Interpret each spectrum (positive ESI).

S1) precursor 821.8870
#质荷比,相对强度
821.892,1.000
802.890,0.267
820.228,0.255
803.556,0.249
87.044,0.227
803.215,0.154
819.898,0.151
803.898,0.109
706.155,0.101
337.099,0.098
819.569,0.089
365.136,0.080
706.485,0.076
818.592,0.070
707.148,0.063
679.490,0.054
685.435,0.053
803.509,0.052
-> Small ions: 87.044 C4H7O2+. RT = 636 s

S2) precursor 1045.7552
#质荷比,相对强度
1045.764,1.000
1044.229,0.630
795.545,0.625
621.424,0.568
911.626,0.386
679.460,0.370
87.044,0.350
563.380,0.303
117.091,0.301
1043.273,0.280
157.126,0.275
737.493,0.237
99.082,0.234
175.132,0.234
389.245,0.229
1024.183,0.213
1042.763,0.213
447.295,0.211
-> Small ions: 117.091 C6H13O2+, 87.044 C4H7O2+. RT = 632 s

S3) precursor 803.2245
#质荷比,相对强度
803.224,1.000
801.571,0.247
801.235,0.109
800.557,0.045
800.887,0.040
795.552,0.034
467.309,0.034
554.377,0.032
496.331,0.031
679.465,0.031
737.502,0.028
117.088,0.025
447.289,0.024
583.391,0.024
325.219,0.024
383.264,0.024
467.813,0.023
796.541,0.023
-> Unknown. RT = 620 s

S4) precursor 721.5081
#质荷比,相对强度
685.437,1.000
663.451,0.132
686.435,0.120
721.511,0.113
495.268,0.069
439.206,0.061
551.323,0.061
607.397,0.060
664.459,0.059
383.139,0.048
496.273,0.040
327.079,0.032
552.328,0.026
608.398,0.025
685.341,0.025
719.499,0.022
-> Tentative composition C44H70N2O4P+. This ion alone may not settle the call. Some main peaks are unassigned, so the spectrum may be mixed. RT = 616 s

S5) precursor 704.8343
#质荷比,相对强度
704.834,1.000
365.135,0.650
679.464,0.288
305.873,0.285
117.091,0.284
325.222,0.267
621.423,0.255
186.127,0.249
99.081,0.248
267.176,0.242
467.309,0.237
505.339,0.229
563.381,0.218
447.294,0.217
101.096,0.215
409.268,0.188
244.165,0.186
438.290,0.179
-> Small ions: 101.096 C6H13O+, 99.081 C6H11O+. RT = 634 s

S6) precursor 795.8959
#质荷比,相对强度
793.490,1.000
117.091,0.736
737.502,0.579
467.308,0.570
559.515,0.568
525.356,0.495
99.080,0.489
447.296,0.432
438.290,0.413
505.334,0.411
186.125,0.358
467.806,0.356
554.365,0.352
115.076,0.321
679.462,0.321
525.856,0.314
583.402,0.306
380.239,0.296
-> Small ions: 117.091 C6H13O2+, 99.080 C6H11O+. RT = 626 s

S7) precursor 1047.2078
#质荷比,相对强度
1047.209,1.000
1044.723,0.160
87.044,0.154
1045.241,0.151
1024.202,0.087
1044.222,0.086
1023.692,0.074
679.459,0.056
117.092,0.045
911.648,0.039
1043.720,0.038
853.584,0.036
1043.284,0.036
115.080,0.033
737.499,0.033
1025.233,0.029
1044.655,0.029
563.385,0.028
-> Small ions: 87.044 C4H7O2+. RT = 627 s

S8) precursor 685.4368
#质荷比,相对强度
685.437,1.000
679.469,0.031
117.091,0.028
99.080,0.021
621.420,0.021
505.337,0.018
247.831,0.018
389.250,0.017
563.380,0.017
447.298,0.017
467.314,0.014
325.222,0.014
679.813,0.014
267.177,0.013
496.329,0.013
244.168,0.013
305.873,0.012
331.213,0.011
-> Tentative composition C42H63NaO4P+. This ion alone may not settle the call. RT = 616 s

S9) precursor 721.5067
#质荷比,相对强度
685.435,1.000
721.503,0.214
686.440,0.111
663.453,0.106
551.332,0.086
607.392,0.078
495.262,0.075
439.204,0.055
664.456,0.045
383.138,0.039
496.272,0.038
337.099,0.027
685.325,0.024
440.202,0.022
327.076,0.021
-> Tentative composition C44H70N2O4P+. This ion alone may not settle the call. Some main peaks are unassigned, so the spectrum may be mixed. RT = 617 s

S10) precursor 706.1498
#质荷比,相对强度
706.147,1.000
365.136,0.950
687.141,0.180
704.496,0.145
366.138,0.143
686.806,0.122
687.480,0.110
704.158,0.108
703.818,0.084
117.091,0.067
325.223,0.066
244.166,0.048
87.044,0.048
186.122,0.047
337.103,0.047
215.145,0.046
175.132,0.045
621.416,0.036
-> Small ions: 117.091 C6H13O2+, 87.044 C4H7O2+. RT = 623 s

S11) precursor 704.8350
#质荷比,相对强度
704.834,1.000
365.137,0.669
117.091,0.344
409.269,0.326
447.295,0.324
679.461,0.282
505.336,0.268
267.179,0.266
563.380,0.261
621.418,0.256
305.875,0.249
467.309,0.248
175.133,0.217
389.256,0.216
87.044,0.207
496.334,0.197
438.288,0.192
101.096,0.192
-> Small ions: 117.091 C6H13O2+, 101.096 C6H13O+, 87.044 C4H7O2+. RT = 634 s

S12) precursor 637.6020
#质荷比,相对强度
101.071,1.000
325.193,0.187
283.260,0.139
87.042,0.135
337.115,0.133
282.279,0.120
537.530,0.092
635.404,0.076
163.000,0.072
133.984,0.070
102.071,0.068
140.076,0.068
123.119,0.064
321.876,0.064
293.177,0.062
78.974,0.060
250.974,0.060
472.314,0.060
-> Reads as inorganic or metal-containing ion. A better scan would help confirm this. RT = 629 s

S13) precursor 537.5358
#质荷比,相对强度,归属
282.279,1.000,C18H36NO+
537.536,0.538,C34H69N2O2+ (precursor)
283.283,0.187,
281.295,0.175,C18H37N2+
299.306,0.168,C18H39N2O+
300.309,0.039,
-> [M+H]+ of C34H68N2O2; a weak lead is N-[2-(hexadecanoylamino)ethyl]hexadecanamide, CCCCCCCCCCCCCCCC(=O)NCCNC(=O)CCCCCCCCCCCCCCC or something close to it. Class: Fatty Acyls. RT = 627 s.
Ranked candidates for C34H68N2O2 [M+H]+: N-[2-(hexadecanoylamino)ethyl]hexadecanamide, CCCCCCCCCCCCCCCC(=O)NCCNC(=O)CCCCCCCCCCCCCCC (68%); none of these (32%)

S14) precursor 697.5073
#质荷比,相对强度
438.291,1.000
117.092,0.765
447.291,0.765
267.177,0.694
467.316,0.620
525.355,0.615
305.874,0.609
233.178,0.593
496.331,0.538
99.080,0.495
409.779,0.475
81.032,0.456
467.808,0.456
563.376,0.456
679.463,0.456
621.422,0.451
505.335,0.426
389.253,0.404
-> Small ions: 99.080 C6H11O+. RT = 634 s

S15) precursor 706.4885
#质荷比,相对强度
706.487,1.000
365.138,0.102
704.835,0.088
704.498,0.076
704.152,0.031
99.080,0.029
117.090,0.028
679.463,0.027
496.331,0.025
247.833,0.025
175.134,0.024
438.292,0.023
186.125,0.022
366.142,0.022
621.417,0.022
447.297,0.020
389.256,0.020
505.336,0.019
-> Small ions: 99.080 C6H11O+. RT = 630 s

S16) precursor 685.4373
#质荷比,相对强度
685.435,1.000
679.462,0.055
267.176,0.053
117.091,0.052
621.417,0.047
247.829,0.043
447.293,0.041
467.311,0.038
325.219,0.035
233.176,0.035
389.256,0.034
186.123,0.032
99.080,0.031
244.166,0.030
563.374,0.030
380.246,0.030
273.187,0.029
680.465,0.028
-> Tentative composition C42H63NaO4P+. This ion alone may not settle the call. RT = 618 s

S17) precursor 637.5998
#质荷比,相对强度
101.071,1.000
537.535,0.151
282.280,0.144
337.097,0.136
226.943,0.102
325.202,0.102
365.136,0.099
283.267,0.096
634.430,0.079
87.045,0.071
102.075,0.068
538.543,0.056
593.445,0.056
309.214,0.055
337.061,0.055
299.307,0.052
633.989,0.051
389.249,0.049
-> Reads as inorganic or metal-containing ion. A better scan would help confirm this. RT = 627 s

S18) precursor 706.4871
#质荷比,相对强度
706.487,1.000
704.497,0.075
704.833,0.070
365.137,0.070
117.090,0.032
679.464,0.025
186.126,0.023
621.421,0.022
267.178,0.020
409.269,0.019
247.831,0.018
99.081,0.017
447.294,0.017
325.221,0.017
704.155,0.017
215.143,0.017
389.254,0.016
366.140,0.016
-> Small ions: 99.081 C6H11O+. RT = 633 s

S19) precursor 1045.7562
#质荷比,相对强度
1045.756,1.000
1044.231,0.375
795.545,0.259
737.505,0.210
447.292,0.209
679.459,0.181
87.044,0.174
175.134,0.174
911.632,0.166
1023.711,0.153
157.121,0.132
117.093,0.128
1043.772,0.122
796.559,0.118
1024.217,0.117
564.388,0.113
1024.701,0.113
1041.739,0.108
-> Small ions: 87.044 C4H7O2+. RT = 631 s

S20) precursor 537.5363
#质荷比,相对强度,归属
537.536,1.000,C34H69N2O2+ (precursor)
282.280,0.927,C18H36NO+
283.283,0.228,
299.307,0.220,
281.295,0.182,C18H37N2+
300.308,0.034,
284.283,0.030,
-> [M+H]+ of C34H68N2O2; a weak lead is N-[2-(hexadecanoylamino)ethyl]hexadecanamide, CCCCCCCCCCCCCCCC(=O)NCCNC(=O)CCCCCCCCCCCCCCC or something close to it. RT = 628 s.
Ranked candidates for C34H68N2O2 [M+H]+: N-[2-(hexadecanoylamino)ethyl]hexadecanamide, CCCCCCCCCCCCCCCC(=O)NCCNC(=O)CCCCCCCCCCCCCCC (68%); none of these (32%)

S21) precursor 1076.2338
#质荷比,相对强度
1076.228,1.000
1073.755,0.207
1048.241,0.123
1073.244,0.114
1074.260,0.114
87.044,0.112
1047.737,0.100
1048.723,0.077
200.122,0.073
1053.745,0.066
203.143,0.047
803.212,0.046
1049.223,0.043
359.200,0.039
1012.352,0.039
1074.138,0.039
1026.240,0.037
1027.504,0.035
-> Precursor loses HCN to 1049.223. Small ions: 87.044 C4H7O2+. RT = 640 s

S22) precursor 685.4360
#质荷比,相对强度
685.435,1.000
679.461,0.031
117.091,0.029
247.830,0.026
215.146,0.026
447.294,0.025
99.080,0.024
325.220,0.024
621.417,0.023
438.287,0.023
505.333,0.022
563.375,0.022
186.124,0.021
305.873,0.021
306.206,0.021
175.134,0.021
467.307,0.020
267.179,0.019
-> Tentative composition C42H63NaO4P+. This ion alone may not settle the call. RT = 617 s

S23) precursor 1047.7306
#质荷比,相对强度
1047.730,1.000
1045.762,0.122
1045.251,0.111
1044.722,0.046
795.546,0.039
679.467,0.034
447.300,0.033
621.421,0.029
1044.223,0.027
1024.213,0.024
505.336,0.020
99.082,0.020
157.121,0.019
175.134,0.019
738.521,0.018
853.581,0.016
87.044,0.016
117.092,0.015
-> Small ions: 87.044 C4H7O2+. RT = 632 s

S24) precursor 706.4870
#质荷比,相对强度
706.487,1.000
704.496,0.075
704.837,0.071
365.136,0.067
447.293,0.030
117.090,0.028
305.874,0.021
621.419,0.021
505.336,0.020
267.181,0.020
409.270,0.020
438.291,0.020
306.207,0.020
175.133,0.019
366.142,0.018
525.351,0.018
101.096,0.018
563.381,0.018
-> Small ions: 101.096 C6H13O+. RT = 631 s

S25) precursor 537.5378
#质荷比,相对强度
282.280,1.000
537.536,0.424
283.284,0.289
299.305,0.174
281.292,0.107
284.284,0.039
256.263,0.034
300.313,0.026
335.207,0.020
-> Tentative composition C34H69N2O2+. A better scan would help confirm this. RT = 625 s

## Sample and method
Organism: Homo sapiens
Acquired on: maXis
Material: feces
Study: Danone fermentation study
Keywords: fecal, fermentation, fermented foods
